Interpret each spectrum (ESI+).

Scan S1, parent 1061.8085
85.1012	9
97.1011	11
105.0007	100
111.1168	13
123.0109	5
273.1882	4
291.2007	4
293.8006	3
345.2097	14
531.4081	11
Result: Ion formula probably C60H117O10S2+. tR 11.3 min.
Candidates for C30H58O5S [2M+H]+, with the chance of each: 0.30 Didodecyl 3,3'-sulphinylbispropionate, CCCCCCCCCCCCOC(=O)CC[S+]([O-])CCC(=O)OCCCCCCCCCCCC; 0.70 not listed
Fragment ions: 345.2097 C18H33O4S+; 123.0109 C3H7O3S+; 111.1168 C8H15+; 105.0007 C3H5O2S+; 97.1011 C7H13+; 85.1012 C6H13+

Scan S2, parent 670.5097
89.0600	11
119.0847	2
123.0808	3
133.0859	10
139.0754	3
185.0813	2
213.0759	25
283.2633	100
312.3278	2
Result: Tentatively CCCCCCCCCCCCCCCC(=O)OCCOCCOCCOCCOCCOCCOCCOCCOCCO or a related isomer (C34H68O11, [M+NH4]+). Likely class: Fatty Acyls. tR 11.4 min.
Candidates for C34H68O11 [M+NH4]+, with the chance of each: 0.66 CCCCCCCCCCCCCCCC(=O)OCCOCCOCCOCCOCCOCCOCCOCCOCCO; 0.34 not listed
Fragment ions: 283.2633 C18H35O2+; 213.0759 C10H13O5+; 133.0859 C6H13O3+; 89.0600 C4H9O2+

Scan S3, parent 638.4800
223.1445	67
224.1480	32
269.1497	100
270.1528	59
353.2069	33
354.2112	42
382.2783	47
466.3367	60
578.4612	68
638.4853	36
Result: No annotation. tR 11.8 min.

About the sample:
Species: Pseudo-nitzschia multiseries
Mass spectrometer: Q-Exactive
Extract: unfiltered
Material: culture dissolved organic matter
Project: Pseudonitzschia Metabolomes
